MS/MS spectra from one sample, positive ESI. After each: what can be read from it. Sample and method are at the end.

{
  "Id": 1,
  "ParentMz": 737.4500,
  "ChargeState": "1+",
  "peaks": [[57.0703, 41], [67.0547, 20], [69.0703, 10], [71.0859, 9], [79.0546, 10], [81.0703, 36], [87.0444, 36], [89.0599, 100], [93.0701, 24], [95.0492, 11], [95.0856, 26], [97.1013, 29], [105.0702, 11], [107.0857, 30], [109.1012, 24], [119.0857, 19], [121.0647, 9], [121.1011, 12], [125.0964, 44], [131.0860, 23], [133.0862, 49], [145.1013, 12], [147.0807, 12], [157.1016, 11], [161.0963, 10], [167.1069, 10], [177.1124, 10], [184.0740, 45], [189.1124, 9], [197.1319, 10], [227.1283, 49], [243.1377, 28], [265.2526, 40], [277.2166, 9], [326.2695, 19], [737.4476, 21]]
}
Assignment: Low-mass fragments fit 157.1016 C12H13+, 145.1013 C11H13+, 131.0860 C10H11+, 121.1011 C9H13+, 119.0857 C9H11+, 109.1012 C8H13+, 107.0857 C8H11+, 105.0702 C8H9+, 97.1013 C7H13+, 95.0856 C7H11+, 93.0701 C7H9+, 89.0599 C4H9O2+, 87.0444 C4H7O2+, 81.0703 C6H9+, 79.0546 C6H7+, 71.0859 C5H11+, 69.0703 C5H9+, 67.0547 C5H7+, 57.0703 C4H9+. Tentative formulas, best first: C40H65O12+, score 0.14. Retention 4.0 min.

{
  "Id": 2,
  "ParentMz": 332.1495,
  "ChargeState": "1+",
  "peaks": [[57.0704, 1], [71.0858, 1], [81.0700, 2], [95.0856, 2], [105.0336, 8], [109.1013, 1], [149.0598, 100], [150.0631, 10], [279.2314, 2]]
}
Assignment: [M+NH4]+ of C18H18O5; best candidate, uncertain: Diethylene glycol dibenzoate, O=C(OCCOCCOC(=O)c1ccccc1)c1ccccc1. Class: Benzene and substituted derivatives. Retention 4.0 min.
Possible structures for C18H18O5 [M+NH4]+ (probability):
  Diethylene glycol dibenzoate, O=C(OCCOCCOC(=O)c1ccccc1)c1ccccc1: 0.70
  none of these: 0.30
Annotated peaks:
  149.0598 = C9H9O2+
  105.0336 = C7H5O+

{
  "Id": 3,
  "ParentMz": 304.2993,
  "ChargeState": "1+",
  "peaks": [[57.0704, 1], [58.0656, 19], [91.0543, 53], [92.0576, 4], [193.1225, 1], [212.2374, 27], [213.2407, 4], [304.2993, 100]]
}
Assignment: Tentatively Benzododecinium, CCCCCCCCCCCC[N+](C)(C)Cc1ccccc1 or a related isomer (C21H38N, [M]+). Class: Benzene and substituted derivatives. Retention 4.0 min.
Possible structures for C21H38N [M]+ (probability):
  Benzododecinium, CCCCCCCCCCCC[N+](C)(C)Cc1ccccc1: 0.55
  none of these: 0.45
Annotated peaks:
  304.2993 = C21H38N+ precursor
  212.2374 = C14H30N+ (C7H8 lost)
  91.0543 = C7H7+
  58.0656 = C3H8N+

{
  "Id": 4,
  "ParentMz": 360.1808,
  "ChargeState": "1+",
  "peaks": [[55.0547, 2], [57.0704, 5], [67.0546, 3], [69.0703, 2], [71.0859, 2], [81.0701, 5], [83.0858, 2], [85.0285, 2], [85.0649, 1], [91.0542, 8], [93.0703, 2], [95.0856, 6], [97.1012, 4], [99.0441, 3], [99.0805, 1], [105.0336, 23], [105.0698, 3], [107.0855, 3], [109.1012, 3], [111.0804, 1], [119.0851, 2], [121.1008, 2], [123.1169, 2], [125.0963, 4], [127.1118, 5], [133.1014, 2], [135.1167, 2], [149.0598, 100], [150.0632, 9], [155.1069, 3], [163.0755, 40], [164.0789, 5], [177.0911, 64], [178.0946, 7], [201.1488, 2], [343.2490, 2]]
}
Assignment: C20H26NO5+; most likely C20H22O5 as [M+NH4]+. No structure assigned. Retention 4.1 min.
Possible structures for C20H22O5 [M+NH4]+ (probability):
  Di(propylene glycol) dibenzoate, CC(COCC(C)OC(=O)c1ccccc1)OC(=O)c1ccccc1: 0.05
  O=C(CCc1ccccc1)OCCOCCOC(=O)c1ccccc1 (in silico): 0.05
  none of these: 0.90
Annotated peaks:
  177.0911 = C11H13O2+
  163.0755 = C10H11O2+
  149.0598 = C9H9O2+
  127.1118 = C8H15O+
  125.0963 = C8H13O+
  105.0336 = C7H5O+
  95.0856 = C7H11+
  91.0542 = C7H7+
  81.0701 = C6H9+
  57.0704 = C4H9+

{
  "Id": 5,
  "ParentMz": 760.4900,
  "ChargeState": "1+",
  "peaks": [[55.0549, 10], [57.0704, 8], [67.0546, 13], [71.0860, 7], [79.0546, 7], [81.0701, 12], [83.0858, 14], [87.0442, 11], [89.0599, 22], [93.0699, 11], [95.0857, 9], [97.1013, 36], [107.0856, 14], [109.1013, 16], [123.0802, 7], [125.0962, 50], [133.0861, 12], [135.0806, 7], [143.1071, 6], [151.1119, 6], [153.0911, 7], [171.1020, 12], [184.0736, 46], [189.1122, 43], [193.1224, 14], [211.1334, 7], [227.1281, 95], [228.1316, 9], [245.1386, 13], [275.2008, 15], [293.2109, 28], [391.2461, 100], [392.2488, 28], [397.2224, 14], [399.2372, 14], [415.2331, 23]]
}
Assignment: Low-mass fragments fit 143.1071 C8H15O2+, 109.1013 C8H13+, 107.0856 C8H11+, 97.1013 C7H13+, 95.0857 C7H11+, 93.0699 C7H9+, 89.0599 C4H9O2+, 87.0442 C4H7O2+, 83.0858 C6H11+, 81.0701 C6H9+, 79.0546 C6H7+, 71.0860 C5H11+, 67.0546 C5H7+, 57.0704 C4H9+, 55.0549 C4H7+. Retention 4.1 min.

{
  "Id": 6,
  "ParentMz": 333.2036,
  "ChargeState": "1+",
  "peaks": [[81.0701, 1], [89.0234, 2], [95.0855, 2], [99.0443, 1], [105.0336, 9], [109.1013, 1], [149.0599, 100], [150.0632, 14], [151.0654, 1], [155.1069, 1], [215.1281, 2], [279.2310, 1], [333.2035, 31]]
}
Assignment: Tentative composition C20H29O4+. May be an in-source fragment. Retention 4.1 min.
Annotated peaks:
  333.2035 = C20H29O4+ precursor
  149.0599 = C9H9O2+
  105.0336 = C7H5O+

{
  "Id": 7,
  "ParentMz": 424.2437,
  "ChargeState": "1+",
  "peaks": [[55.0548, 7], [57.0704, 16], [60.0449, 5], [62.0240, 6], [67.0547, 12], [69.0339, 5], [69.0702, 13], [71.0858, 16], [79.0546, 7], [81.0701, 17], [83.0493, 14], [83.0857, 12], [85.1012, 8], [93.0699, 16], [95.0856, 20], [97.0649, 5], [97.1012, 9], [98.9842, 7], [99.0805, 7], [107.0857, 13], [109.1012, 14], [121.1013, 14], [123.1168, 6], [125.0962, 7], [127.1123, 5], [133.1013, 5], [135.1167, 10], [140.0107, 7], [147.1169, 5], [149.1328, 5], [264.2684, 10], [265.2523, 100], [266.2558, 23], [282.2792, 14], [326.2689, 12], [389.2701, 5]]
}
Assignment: Mass differences fit H3PO4 to 326.2689. Low-mass fragments fit 135.1167 C10H15+, 123.1168 C9H15+, 121.1013 C9H13+, 109.1012 C8H13+, 107.0857 C8H11+, 97.1012 C7H13+, 95.0856 C7H11+, 93.0699 C7H9+, 85.1012 C6H13+, 83.0857 C6H11+, 81.0701 C6H9+, 79.0546 C6H7+, 71.0858 C5H11+, 69.0702 C5H9+, 67.0547 C5H7+, 60.0449 C2H6NO+, 57.0704 C4H9+, 55.0548 C4H7+. Tentative formulas, best first: C19H39NO7P+, score 0.19. Retention 4.1 min.

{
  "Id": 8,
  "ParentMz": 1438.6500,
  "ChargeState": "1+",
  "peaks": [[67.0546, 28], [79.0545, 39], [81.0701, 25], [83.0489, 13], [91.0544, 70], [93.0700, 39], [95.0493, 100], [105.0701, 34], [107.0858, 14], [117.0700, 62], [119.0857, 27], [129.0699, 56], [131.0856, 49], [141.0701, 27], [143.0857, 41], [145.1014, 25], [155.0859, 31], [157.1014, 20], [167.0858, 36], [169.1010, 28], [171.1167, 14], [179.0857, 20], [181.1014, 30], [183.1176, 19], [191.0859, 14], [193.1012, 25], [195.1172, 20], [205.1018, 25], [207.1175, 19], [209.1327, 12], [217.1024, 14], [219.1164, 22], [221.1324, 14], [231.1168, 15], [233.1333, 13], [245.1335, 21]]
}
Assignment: Low-mass fragments fit 171.1167 C13H15+, 169.1010 C13H13+, 157.1014 C12H13+, 155.0859 C12H11+, 145.1014 C11H13+, 143.0857 C11H11+, 141.0701 C11H9+, 131.0856 C10H11+, 129.0699 C10H9+, 119.0857 C9H11+, 117.0700 C9H9+, 107.0858 C8H11+, 105.0701 C8H9+, 93.0700 C7H9+, 91.0544 C7H7+, 81.0701 C6H9+, 79.0545 C6H7+, 67.0546 C5H7+. Retention 4.1 min.

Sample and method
Organism or sample type: Homo sapiens
Acquired on: Q Exactive
This injection: method: C18 reverse phase, positive ESI, Q Exactive; time: day 3; extract: ethanol-water (9:1); material: feces
Keywords: SEED, untargeted metabolomics, fecal
Accession: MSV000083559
